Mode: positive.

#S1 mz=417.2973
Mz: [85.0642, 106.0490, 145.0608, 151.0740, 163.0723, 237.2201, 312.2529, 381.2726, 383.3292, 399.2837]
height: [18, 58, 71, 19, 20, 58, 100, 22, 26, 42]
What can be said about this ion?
Ion formula probably C21H41N2O6+. This scan alone may not settle the call. RT 4.5 min.
Fragment ions: 85.0642 = C5H9O+; 106.0490 = C3H8NO3+; 145.0608 = C5H9N2O3+; 151.0740 = C9H11O2+; 237.2201 = C16H29O+ loss of C5H12N2O5; 312.2529 = C18H34NO3+ loss of C3H7NO3; 381.2726 = C21H37N2O4+ loss of 2 H2O; 399.2837 = C21H39N2O5+ loss of H2O

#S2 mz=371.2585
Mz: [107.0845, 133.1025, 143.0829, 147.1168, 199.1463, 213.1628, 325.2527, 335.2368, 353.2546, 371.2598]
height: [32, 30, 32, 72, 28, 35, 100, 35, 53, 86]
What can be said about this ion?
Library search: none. Formula: undetermined. Losses from the precursor: 2 H2O to 335.2368, CH2O2 to 325.2527. Low-mass fragments fit 147.1168 C11H15+. RT 4.0 min.

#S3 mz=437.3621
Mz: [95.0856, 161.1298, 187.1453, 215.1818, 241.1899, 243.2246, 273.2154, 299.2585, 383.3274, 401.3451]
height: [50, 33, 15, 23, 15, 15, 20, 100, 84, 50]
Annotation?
Ion formula probably C27H49O4+. RT 4.3 min.

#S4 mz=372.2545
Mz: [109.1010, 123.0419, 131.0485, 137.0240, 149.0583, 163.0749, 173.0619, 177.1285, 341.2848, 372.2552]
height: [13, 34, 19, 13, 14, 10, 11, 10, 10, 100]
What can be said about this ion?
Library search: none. Formula: undetermined. Low-mass fragments fit 109.1010 C8H13+. RT 4.6 min.

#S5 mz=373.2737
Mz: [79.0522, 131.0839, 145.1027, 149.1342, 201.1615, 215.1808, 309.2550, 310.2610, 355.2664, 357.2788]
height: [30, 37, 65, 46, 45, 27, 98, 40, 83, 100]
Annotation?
The ion is C24H37O3+. Much of the strong signal is not assigned to this ion. RT 3.9 min.

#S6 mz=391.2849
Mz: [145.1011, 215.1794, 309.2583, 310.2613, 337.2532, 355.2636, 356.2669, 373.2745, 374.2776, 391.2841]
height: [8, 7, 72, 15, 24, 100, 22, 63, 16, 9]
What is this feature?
The ion is C24H39O4+. RT 3.9 min.

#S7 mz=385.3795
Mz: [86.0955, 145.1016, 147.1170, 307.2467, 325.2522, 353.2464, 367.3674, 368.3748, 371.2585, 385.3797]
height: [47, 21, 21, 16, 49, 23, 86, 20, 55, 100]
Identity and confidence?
C23H49N2O2+; most likely C23H48N2O2 as [M+H]+. No structure assigned. RT 4.0 min.
Candidates for C23H48N2O2 [M+H]+, with the chance of each: CCCCCCC(O)CCCCCCCCCCC(=O)NCCCCCN (in silico) (0.07); CCCCCCCCCCCCCCCC(O)CC(=O)NCCCCCN (in silico) (0.04); other (0.89)
Fragment ions: 86.0955 = C5H12N+; 145.1016 = C11H13+; 147.1170 = C11H15+; 367.3674 = C23H47N2O+ loss of H2O; 385.3797 = precursor

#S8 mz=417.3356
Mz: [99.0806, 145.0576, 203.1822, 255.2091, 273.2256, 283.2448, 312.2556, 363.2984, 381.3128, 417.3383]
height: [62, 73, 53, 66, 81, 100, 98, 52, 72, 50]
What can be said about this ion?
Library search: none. Formula: undetermined. Losses from the precursor: 2 H2O to 381.3128. Low-mass fragments fit 99.0806 C6H11O+. RT 4.5 min.

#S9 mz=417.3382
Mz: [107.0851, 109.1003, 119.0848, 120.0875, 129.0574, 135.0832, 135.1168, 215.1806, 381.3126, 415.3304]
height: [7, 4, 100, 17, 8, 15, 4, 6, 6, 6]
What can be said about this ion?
The ion is C27H45O3+. This scan alone may not settle the call. RT 4.0 min.
Candidates, with the chance of each: Calcitriol, C=C1C(=CC=C2CCCC3(C)C2CCC3C(C)CCCC(C)(C)O)CC(O)CC1O as [M+H]+ (0.20); Secalciferol, C=C1CCC(O)CC1=CC=C1CCCC2(C)C1CCC2C(C)CCC(O)C(C)(C)O as [M+H]+ (0.16); Tacalcitol, C=C1C(=CC=C2CCCC3(C)C2CCC3C(C)CCC(O)C(C)C)CC(O)CC1O as [M+H]+ (0.07); 5beta-Bufol, CC(CCCC(C)(O)CO)C1CCC2C3C(O)CC4CC(O)CCC4(C)C3CC(O)C12C as [M+H-2H2O]+ (0.03); other (0.54)
Fragment ions: 107.0851 = C8H11+; 119.0848 = C9H11+; 381.3126 = C27H41O+ loss of 2 H2O

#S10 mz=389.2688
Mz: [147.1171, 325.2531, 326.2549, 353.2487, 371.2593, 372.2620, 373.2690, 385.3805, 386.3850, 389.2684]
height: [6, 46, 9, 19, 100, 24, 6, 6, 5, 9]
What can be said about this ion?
The ion is C24H37O4+. This scan alone may not settle the call. RT 4.0 min.

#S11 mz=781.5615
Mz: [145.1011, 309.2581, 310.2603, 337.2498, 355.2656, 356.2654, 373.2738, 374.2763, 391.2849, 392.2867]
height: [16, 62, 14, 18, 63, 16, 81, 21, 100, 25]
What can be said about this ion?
The ion is C48H77O8+. RT 3.9 min.

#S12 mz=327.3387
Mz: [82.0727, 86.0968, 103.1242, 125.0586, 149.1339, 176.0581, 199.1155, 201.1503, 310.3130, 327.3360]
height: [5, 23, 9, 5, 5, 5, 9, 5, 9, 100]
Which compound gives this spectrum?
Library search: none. Formula: undetermined. RT 4.5 min.

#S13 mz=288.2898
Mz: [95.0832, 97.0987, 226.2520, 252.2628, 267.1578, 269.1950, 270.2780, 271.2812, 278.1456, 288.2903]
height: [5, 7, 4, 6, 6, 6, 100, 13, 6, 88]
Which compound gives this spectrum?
C17H38NO2+; most likely C17H37NO2 as [M+H]+. No structure assigned. RT 4.2 min.
Fragment ions: 226.2520 = C15H32N+ loss of C2H6O2; 270.2780 = C17H36NO+ loss of H2O; 288.2903 = precursor

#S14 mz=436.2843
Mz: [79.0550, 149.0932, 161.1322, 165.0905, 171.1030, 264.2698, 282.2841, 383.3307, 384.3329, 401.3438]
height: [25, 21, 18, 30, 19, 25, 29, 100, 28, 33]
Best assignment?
Ion formula probably C21H43NO6P+. This scan alone may not settle the call. RT 4.5 min.

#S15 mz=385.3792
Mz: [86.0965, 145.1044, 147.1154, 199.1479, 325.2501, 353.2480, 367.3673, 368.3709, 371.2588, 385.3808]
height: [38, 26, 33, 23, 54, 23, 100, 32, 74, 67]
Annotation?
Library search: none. Formula: undetermined. Losses from the precursor: H2O to 367.3673. Low-mass fragments fit 86.0965 C5H12N+. Often a marker: 86.0965 (leucine or isoleucine immonium); isomers are possible. RT 4.0 min.

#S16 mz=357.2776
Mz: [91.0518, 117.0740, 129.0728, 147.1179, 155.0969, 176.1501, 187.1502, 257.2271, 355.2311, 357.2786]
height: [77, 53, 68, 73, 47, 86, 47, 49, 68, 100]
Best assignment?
Ion formula probably C24H37O2+. This scan alone may not settle the call. RT 4.1 min.

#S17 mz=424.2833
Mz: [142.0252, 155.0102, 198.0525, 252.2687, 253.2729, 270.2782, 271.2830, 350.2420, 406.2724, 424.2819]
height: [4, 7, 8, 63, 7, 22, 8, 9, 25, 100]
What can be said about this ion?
A weak lead: LPE O-15:1, C20H42NO6P, [M+H]+. RT 4.6 min.
Fragment ions: 142.0252 = C2H9NO4P+; 155.0102 = C3H8O5P+; 198.0525 = C5H13NO5P+; 252.2687 = C17H34N+ loss of C3H9O6P; 270.2782 = C17H36NO+ loss of C3H7O5P; 424.2819 = precursor

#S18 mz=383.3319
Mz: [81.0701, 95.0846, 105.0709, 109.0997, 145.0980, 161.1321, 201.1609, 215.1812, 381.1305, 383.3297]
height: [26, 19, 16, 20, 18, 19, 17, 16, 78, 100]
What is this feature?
Ion formula probably C27H43O+. RT 4.3 min.

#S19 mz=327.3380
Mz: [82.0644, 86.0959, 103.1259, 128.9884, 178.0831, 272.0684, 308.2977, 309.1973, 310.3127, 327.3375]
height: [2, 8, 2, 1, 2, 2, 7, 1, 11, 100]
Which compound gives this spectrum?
Ion formula probably C20H43N2O+. This scan alone may not settle the call. RT 4.4 min.

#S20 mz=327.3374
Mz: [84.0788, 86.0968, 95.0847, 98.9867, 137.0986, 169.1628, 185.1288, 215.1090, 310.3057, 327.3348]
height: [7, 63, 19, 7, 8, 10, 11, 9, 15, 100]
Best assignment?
[M+H]+ of C20H42N2O; probably palmitoylputrescine, CCCCCCCCCCCCCCCC(=O)NCCCCN or a near isomer. RT 4.5 min.

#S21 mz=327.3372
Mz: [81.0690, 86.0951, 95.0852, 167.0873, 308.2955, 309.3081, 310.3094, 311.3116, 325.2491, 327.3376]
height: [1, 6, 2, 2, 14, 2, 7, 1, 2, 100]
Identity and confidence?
Ion formula probably C20H43N2O+. This scan alone may not settle the call. RT 4.4 min.

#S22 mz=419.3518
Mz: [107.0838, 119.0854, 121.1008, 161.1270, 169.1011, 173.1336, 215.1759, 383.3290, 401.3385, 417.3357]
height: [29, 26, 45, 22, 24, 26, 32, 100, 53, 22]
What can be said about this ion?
The ion is C27H47O3+. RT 4.1 min.

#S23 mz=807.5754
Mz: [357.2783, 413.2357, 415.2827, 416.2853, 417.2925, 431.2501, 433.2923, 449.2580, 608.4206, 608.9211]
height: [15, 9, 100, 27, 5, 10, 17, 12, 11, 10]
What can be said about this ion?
The ion is C48H80NaO8+. This scan alone may not settle the call. RT 4.2 min.
Fragment ions: 357.2783 = C24H37O2+; 415.2827 = C26H39O4+

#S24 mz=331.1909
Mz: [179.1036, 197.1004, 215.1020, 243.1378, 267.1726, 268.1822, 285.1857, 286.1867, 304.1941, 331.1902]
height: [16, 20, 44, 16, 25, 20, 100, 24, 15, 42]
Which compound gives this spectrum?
The ion is C20H27O4+. RT 4.4 min.

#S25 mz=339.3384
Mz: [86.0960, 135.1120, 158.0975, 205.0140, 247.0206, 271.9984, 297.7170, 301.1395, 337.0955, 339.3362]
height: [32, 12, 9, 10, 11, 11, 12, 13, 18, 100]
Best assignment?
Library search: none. Formula: undetermined. Low-mass fragments fit 135.1120 C5H15N2O2+, 86.0960 C5H12N+. Often a marker: 86.0960 (leucine or isoleucine immonium); isomers are possible. RT 4.4 min.

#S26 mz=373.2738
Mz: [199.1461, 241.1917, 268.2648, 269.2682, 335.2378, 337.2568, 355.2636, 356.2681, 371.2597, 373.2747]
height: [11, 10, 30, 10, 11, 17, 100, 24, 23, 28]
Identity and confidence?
The ion is C24H37O3+. RT 4.1 min.

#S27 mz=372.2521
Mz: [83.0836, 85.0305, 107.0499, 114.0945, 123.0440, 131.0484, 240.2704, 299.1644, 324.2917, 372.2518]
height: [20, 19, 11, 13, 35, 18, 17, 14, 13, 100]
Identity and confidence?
Ion formula probably C23H34NO3+. This scan alone may not settle the call. RT 4.6 min.

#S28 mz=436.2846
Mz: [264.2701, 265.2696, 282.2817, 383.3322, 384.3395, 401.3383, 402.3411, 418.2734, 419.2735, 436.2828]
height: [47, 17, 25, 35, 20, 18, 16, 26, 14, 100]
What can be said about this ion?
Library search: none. Formula: undetermined. Losses from the precursor: H2O to 418.2734. RT 4.5 min.

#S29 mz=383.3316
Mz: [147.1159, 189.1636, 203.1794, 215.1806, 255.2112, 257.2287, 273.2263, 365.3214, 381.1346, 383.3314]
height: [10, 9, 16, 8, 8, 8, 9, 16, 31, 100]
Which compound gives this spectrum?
The ion is C27H43O+. RT 4.3 min.

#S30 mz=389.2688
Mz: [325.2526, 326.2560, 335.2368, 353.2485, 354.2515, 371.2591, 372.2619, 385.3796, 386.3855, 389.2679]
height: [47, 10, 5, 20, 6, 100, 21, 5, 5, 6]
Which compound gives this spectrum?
The ion is C24H37O4+. This scan alone may not settle the call. RT 4.0 min.

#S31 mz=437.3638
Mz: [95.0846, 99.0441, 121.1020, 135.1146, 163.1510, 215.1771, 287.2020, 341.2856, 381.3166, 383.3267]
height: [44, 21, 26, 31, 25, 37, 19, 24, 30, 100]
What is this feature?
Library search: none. Formula: undetermined. Low-mass fragments fit 99.0441 C5H7O2+. RT 4.2 min.

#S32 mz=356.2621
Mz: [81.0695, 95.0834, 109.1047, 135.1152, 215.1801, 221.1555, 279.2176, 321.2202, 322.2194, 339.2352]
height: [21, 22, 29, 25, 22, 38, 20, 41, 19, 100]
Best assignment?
Ion formula probably C20H38NO2S+. RT 4.4 min.
Fragment ions: 81.0695 = C6H9+; 221.1555 = C11H25O2S+ loss of C9H13N; 279.2176 = C17H29NO2+•; 322.2194 = C19H32NOS+ loss of CH6O; 339.2352 = C20H35O2S+ loss of NH3

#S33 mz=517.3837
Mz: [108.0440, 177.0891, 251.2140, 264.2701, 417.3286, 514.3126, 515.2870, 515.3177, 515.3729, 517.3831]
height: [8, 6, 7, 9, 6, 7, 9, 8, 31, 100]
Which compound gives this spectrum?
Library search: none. Formula: undetermined. Low-mass fragments fit 108.0440 C6H6NO+. RT 4.2 min.

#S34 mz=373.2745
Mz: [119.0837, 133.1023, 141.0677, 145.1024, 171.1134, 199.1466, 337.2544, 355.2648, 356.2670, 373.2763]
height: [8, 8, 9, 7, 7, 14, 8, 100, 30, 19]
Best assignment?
The ion is C24H37O3+. RT 4.0 min.

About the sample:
Source: Homo sapiens
MS platform: maXis
Study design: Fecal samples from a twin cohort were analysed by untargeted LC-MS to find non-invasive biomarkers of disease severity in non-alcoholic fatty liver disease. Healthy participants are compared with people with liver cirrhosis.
Sample: material: feces; method: reverse phase C18, ESI positive, maXis II; clinical group: liver cirrhosis; extract: methanol-water (1:1)
Study: twin study
Repository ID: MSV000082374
